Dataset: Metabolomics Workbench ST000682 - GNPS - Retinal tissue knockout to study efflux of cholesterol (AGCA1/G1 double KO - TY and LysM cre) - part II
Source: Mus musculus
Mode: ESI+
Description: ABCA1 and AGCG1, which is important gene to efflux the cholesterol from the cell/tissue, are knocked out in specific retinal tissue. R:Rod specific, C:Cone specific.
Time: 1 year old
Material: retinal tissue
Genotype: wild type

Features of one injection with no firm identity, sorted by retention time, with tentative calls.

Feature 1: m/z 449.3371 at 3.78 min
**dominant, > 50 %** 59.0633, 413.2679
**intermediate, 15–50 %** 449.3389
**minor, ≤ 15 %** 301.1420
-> Tentative composition C29H46NaO2+. May be an in-source fragment. Some main peaks are unassigned, so the spectrum may be mixed.

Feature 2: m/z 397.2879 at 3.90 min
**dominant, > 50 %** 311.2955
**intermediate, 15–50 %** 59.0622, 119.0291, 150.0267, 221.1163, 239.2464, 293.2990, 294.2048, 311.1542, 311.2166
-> No formula scored well. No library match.

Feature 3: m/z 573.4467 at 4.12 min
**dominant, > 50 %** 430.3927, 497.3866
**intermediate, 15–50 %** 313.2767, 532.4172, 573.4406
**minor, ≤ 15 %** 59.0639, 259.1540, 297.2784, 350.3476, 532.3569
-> Formula candidates: C31H61N2O7+ 0.60. Assuming C31H61N2O7+: fragments: 497.3866 C29H53O6+, 297.2784 C19H37O2+, 259.1540 C13H23O5+. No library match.

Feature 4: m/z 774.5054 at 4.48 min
**dominant, > 50 %** 413.2670, 774.5090 [C44H73NO8P+ (precursor)]
**intermediate, 15–50 %** 184.0731 [C5H15NO4P+], 360.3242, 750.5969
**minor, ≤ 15 %** 607.3238, 607.3996, 750.4409, 750.5113, 750.5446
-> Likely the lipid PC 36:8 (C44H72NO8P, [M+H]+). (p = 0.71)

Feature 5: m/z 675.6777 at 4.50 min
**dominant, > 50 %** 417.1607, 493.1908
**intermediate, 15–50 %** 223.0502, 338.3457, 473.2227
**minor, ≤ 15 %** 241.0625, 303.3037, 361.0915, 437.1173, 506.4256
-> Composition C44H87N2O2+; not identified further. This scan alone may not settle the call. Some main peaks are unassigned, so the spectrum may be mixed.

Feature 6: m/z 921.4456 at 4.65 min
**dominant, > 50 %** 709.4147, 918.4579
**intermediate, 15–50 %** 503.1869, 623.3242 [C27H52NaO14+], 643.2948, 921.4532 [C45H70NaO18+ (precursor)]
**minor, ≤ 15 %** 621.3183, 622.3190, 750.5016, 831.4184
-> Tentative composition C45H70NaO18+. (p = 0.55)

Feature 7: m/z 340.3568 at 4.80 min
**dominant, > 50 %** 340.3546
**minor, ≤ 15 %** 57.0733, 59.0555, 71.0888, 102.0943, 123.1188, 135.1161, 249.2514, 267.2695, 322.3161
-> Fragments with one fitting formula: 135.1161 C10H15+. No formula scored well. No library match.

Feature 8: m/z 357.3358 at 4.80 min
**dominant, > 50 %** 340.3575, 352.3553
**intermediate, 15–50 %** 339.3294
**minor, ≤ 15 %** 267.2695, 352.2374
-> Tentative composition C22H45O3+. Some main peaks are unassigned, so the spectrum may be mixed.
